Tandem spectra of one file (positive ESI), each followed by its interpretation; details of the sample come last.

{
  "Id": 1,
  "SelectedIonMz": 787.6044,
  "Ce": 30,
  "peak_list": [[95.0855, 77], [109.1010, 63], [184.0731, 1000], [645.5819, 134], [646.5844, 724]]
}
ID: Ion formula C44H85NO8P+; adduct and structure open. What was isolated is the M+1 isotope of that ion. RT 1013 s.

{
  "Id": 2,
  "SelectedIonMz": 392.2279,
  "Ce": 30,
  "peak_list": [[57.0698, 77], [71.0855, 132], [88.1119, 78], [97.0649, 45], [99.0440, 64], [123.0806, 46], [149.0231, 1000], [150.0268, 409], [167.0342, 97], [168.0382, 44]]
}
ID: Ion formula probably C18H34NO8+. This spectrum alone may not be enough to confirm it. The spectrum may be mixed. RT 1012 s.
Annotated peaks: 167.0342 = C8H7O4+; 149.0231 = C8H5O3+; 123.0806 = C8H11O+; 99.0440 = C5H7O2+; 97.0649 = C6H9O+; 71.0855 = C5H11+; 57.0698 = C4H9+

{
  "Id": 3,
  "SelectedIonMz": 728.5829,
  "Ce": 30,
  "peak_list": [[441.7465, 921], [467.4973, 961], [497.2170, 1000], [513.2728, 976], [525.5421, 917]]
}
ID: Ion formula C45H78NO6+; adduct and structure open. A better scan would help confirm this. Much of the strong signal is not assigned to this ion. RT 1012 s.

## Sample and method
Organism or sample type: Caenorhabditis elegans
Acquired on: Thermo Orbitrap ID-X Tribrid
Sample metadata: method: positive mode lipidomics, C18; material: whole worms (day 1 adults); time: day 1 adult; medium: NGM plates with OP50, 51 mM NaCl; genotype: osm-8(dr170) ptr-23(dr180) double mutant; chromatography: Reversed phase; Thermo Accucore Vanquish C18+ UHPLC (100 x 2.1mm, 1.5um)
Study: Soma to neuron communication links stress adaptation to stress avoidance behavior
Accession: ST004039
